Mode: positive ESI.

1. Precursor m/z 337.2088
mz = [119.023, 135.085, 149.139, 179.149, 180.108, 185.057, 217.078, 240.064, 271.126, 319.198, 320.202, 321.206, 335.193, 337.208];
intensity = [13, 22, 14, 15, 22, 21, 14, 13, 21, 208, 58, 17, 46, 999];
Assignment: Precursor loses H2O to 319.198. Small ions: 149.139 C5H17N4O+. Eluted at 409 s.

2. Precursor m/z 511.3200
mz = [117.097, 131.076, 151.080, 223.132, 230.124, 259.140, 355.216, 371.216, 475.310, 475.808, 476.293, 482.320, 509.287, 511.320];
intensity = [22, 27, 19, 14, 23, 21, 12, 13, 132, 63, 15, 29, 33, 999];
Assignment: Ion formula probably C26H49NaO6P+. Another ion of the same compound would help confirm this. Eluted at 411 s.

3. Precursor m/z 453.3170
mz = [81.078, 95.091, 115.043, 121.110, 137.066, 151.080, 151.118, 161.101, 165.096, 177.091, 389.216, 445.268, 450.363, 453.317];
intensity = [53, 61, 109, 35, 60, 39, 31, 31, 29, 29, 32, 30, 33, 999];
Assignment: Ion formula probably C24H46NaO6+. A better scan would help confirm this. Eluted at 416 s.

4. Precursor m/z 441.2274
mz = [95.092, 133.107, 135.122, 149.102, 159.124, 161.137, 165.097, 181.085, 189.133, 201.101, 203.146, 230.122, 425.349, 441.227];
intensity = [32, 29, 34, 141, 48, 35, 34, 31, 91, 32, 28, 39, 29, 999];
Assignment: Composition C24H34NaO6+; not identified further. A better scan would help confirm this. Eluted at 418 s.

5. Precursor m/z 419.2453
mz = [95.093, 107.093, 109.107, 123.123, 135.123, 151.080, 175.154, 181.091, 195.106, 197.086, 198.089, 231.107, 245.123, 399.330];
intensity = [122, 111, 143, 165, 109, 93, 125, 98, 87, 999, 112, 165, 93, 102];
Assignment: Ion formula probably C24H35O6+. A better scan would help confirm this. Some main peaks are unassigned, so the spectrum may be mixed. Eluted at 419 s.

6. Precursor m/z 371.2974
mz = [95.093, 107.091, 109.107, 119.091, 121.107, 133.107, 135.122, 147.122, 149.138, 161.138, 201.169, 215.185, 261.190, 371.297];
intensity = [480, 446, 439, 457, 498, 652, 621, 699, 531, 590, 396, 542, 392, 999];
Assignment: Ion formula probably C25H39O2+. A better scan would help confirm this. Some main peaks are unassigned, so the spectrum may be mixed. Eluted at 421 s.

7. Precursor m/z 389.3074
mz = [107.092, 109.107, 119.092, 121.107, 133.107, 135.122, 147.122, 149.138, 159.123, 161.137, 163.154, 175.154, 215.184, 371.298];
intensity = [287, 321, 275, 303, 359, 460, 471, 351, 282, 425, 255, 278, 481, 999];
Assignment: Composition C25H41O3+; not identified further. Some main peaks are unassigned, so the spectrum may be mixed. Eluted at 421 s.

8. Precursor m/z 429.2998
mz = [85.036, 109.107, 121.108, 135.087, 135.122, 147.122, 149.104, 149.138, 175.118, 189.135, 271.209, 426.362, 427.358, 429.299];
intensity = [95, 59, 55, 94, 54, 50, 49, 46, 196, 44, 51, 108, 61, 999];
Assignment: Ion formula probably C25H42NaO4+. A better scan would help confirm this. Eluted at 424 s.

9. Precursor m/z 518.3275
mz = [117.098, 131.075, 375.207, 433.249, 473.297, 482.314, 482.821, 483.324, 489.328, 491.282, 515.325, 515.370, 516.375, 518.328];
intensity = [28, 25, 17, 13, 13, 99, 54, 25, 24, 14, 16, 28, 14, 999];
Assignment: Ion formula probably C26H49NO7P+. A better scan would help confirm this. Eluted at 425 s.

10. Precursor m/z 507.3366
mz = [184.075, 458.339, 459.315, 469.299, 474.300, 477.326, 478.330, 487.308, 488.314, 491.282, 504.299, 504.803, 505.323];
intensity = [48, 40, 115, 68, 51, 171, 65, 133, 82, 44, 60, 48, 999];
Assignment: Precursor loses CH2O to 477.326. Formula candidates: C29H47O7+ (score 0.18, explains 66%). Eluted at 430 s.

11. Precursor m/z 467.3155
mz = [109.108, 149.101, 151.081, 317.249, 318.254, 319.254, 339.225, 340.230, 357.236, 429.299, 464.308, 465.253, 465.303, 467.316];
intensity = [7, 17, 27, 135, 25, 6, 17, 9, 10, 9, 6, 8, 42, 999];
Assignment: Ion formula probably C28H44NaO4+. A better scan would help confirm this. Eluted at 435 s.

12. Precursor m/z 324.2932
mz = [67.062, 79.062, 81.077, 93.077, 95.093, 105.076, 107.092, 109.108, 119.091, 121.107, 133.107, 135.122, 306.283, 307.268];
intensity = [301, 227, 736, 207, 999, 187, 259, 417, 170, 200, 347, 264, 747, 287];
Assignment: Ion formula probably C20H38NO2+. A better scan would help confirm this. Eluted at 436 s.

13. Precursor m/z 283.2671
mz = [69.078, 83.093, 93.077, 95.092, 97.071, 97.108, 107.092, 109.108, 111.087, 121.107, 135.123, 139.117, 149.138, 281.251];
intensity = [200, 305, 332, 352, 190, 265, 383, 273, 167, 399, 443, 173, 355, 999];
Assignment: Ion formula probably C18H35O2+. Some main peaks are unassigned, so the spectrum may be mixed. Eluted at 436 s.

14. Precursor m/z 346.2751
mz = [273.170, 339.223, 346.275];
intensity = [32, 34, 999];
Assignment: Ion formula probably C22H36NO2+. A better scan would help confirm this. Eluted at 436 s.

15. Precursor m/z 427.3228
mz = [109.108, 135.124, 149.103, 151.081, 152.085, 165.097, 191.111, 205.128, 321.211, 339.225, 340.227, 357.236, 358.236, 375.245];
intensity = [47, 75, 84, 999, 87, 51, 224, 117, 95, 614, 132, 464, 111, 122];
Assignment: Ion formula probably C28H43O3+. Some main peaks are unassigned, so the spectrum may be mixed. Eluted at 437 s.

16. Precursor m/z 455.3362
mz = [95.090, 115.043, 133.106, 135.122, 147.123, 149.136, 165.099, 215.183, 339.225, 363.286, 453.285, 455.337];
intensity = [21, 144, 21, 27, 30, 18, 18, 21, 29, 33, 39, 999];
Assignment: Ion formula probably C24H48NaO6+. A better scan would help confirm this. Eluted at 440 s.

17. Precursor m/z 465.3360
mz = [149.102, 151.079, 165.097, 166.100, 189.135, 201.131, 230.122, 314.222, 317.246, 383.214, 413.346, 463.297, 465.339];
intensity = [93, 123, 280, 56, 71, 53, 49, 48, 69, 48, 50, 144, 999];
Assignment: Ion formula probably C29H46NaO3+. Another ion of the same compound would help confirm this. Eluted at 443 s.

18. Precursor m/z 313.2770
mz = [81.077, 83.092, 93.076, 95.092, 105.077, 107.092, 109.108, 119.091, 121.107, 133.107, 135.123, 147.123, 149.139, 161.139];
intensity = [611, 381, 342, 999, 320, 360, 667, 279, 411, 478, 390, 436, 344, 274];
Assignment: Ion formula probably C19H37O3+. A better scan would help confirm this. Some main peaks are unassigned, so the spectrum may be mixed. Eluted at 462 s.

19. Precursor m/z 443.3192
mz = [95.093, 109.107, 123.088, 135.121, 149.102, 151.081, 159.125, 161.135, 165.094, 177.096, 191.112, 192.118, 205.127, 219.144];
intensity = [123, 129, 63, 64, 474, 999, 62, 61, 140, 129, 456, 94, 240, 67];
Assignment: Ion formula probably C28H43O4+. A better scan would help confirm this. Some main peaks are unassigned, so the spectrum may be mixed. Eluted at 473 s.

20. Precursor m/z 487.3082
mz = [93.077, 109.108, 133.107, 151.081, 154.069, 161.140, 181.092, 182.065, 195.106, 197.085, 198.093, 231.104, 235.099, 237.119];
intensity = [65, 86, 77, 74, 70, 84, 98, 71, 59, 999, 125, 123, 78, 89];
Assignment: Ion formula probably C29H43O6+. Some main peaks are unassigned, so the spectrum may be mixed. Eluted at 478 s.

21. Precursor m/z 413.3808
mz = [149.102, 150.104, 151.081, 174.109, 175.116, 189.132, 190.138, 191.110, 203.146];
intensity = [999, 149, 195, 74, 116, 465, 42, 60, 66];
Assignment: Ion formula probably C29H49O+. A better scan would help confirm this. Some main peaks are unassigned, so the spectrum may be mixed. Eluted at 482 s.

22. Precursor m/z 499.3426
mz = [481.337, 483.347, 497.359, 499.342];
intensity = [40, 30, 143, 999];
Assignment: Ion formula probably C29H48NaO5+. A better scan would help confirm this. Eluted at 487 s.

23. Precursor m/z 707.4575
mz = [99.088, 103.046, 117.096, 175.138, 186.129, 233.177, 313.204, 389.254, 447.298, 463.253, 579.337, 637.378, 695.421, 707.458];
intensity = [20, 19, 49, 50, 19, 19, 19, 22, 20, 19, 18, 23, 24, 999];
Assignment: Ion formula probably C34H68NaO13+. A better scan would help confirm this. Eluted at 488 s.

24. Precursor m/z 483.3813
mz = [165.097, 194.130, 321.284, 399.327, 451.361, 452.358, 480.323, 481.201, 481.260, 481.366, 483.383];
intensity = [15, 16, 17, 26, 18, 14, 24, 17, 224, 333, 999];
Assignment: Ion formula probably C30H52NaO3+. A better scan would help confirm this. Eluted at 489 s.

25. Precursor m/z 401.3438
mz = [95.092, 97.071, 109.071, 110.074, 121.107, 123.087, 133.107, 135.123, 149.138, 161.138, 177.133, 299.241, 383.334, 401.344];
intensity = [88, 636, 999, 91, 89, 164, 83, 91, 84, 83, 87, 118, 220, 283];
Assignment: Likely formula C27H44O2 ([M+H]+, ion C27H45O2+). Some main peaks are unassigned, so the spectrum may be mixed. Eluted at 493 s.

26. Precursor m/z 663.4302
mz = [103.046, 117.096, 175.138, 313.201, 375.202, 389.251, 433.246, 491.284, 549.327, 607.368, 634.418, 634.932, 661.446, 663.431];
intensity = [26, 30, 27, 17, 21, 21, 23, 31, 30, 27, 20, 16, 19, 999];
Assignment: Precursor loses C4H8 to 607.368. Eluted at 493 s.

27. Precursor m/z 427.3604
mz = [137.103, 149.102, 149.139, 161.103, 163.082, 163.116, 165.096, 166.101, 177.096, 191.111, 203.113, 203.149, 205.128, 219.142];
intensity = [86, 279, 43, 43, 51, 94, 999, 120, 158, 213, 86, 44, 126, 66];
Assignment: Composition C29H47O2+; not identified further. A better scan would help confirm this. Some main peaks are unassigned, so the spectrum may be mixed. Eluted at 498 s.

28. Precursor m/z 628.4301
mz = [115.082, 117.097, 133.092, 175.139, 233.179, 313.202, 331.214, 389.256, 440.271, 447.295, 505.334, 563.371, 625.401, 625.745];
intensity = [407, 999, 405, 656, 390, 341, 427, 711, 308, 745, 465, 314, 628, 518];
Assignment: Likely siloxane background ion. A better scan would help confirm this. Eluted at 539 s.

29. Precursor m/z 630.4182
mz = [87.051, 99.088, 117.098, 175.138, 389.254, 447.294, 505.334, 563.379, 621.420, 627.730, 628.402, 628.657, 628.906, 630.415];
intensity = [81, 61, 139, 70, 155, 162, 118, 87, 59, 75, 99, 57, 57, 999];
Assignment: Likely siloxane background ion. A better scan would help confirm this. Eluted at 540 s.

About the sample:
Organism or sample type: Mus musculus
MS platform: impact
Study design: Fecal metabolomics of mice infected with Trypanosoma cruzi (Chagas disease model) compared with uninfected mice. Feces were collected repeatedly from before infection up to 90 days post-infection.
Latitude and longitude as deposited: 32.84 N, 117.26 W
Treatment: Trypanosoma cruzi infection (CL+Luc)
Method: LC-MS C18 positive ESI, maXis Impact
Health: Chagas disease (infected)
Time: day 49 post-infection
Infection phase: post
Material: feces
Extract: 50% methanol
